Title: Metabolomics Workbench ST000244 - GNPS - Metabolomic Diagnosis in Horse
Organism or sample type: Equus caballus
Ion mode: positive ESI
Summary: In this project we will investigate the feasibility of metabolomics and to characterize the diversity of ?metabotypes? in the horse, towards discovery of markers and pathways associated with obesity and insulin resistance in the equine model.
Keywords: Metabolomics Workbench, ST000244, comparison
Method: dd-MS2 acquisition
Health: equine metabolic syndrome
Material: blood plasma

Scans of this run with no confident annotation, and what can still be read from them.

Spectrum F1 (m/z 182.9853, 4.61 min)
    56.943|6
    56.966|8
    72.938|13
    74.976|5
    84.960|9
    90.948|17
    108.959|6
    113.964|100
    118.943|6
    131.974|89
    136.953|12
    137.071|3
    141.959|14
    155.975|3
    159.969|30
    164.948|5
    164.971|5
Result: Reads as inorganic or metal-containing ion. (p = 0.80)

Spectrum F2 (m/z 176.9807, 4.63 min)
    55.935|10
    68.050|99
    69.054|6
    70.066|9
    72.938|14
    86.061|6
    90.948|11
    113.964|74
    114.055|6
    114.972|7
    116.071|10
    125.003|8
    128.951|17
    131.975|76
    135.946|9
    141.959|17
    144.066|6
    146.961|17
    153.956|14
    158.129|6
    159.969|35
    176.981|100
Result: Reads as inorganic or metal-containing ion. (p = 0.80)

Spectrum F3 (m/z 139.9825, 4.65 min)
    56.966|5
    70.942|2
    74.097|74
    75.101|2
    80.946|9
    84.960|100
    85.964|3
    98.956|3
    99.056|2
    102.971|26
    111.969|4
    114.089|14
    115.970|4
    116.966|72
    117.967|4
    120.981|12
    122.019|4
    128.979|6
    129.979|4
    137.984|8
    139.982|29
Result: Reads as inorganic or metal-containing ion. (p = 0.80)

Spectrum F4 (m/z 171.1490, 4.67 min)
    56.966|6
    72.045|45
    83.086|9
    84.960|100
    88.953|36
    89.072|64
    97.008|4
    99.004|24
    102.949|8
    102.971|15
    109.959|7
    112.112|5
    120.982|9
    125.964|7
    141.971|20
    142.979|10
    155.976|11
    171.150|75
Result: Tentative composition C9H19N2O+. Some main peaks are unassigned, so the spectrum may be mixed.

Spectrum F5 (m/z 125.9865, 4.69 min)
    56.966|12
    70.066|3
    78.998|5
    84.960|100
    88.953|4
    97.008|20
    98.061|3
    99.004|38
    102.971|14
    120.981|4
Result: Reads as inorganic or metal-containing ion. (p = 0.80)

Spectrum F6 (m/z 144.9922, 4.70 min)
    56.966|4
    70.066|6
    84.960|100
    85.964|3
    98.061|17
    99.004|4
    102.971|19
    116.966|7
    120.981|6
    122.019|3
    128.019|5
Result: Reads as inorganic or metal-containing ion. This scan alone may not settle the call. (p = 0.78)

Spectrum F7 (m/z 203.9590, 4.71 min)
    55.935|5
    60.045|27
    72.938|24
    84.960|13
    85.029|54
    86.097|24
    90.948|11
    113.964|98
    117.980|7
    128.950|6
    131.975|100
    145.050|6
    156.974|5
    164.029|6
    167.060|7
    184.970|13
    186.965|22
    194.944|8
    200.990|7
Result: Reads as inorganic or metal-containing ion. (p = 0.80)

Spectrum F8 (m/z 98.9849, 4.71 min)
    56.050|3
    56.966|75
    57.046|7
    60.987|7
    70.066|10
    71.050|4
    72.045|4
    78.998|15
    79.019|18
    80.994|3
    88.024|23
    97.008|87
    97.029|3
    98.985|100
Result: Formula: undetermined. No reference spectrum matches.

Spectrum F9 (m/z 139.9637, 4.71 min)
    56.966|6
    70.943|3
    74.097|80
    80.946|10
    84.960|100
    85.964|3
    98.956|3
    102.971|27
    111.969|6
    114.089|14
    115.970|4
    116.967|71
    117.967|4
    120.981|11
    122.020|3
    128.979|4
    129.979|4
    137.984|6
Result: Reads as inorganic or metal-containing ion. (p = 0.80)

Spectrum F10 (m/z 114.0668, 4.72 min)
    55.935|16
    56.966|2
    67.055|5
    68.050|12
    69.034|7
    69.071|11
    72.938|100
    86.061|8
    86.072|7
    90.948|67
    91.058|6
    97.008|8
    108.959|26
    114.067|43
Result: Low-mass fragments fit 86.061 C4H8NO+, 69.071 C5H9+, 69.034 C4H5O+, 68.050 C4H6N+. Formula: undetermined. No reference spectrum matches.

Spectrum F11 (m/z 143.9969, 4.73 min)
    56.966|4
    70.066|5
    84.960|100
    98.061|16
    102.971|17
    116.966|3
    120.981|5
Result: Likely calcium adduct ion: CaC4H5N2Na+. (p = 0.80)

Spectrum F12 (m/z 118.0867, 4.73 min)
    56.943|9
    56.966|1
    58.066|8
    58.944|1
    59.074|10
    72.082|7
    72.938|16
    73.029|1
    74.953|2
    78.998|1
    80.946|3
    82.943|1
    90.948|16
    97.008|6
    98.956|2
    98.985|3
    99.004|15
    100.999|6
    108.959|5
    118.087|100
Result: Composition C5H12NO2+; not identified further.

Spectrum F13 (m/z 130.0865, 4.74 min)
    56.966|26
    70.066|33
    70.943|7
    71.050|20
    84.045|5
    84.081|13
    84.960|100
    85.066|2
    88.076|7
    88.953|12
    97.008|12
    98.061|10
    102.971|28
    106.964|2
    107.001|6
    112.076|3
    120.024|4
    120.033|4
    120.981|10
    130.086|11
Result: Tentative composition C6H12NO2+. This spectrum alone may not be enough to confirm it. Some main peaks are unassigned, so the spectrum may be mixed.

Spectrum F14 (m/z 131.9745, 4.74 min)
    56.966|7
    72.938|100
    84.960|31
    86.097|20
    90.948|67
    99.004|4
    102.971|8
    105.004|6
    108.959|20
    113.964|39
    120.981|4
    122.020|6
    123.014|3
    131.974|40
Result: Reads as inorganic or metal-containing ion. (p = 0.80)

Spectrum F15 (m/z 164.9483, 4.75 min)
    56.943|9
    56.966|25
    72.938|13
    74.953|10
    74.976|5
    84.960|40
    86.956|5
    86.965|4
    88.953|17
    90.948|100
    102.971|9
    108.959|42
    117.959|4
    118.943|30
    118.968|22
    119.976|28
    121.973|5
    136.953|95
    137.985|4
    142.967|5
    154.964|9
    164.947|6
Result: Reads as inorganic or metal-containing ion. (p = 0.80)

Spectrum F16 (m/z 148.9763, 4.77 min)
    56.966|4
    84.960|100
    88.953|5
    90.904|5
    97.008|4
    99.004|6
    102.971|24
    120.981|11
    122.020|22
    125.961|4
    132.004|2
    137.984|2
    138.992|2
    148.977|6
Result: Reads as inorganic or metal-containing ion. (p = 0.80)

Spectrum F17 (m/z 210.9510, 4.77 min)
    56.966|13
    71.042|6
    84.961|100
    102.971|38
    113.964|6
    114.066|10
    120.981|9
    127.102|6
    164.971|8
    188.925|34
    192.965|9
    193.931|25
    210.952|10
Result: Reads as inorganic or metal-containing ion. (p = 0.80)

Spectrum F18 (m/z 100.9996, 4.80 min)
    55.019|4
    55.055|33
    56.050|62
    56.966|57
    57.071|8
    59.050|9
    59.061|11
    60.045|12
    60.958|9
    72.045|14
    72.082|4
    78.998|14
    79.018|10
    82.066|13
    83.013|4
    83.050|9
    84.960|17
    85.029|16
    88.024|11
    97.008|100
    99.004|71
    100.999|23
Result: Formula: undetermined. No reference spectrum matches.

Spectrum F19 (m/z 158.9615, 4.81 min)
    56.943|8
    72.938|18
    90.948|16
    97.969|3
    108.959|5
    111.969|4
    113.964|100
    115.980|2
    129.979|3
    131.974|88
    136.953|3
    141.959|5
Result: Reads as inorganic or metal-containing ion. (p = 0.80)

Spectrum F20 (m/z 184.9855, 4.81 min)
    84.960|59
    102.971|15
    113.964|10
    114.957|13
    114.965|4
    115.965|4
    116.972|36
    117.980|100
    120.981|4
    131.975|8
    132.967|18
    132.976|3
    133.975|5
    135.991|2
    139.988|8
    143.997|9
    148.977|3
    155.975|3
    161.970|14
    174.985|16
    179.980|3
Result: Reads as inorganic or metal-containing ion. (p = 0.80)

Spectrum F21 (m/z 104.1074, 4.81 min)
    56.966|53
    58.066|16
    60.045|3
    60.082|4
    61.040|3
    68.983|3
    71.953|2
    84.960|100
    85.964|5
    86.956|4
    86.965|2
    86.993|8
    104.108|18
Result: Tentative composition C5H14NO+. Some main peaks are unassigned, so the spectrum may be mixed.

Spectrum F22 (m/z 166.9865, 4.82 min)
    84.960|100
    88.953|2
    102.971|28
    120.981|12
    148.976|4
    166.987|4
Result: Reads as inorganic or metal-containing ion. (p = 0.80)
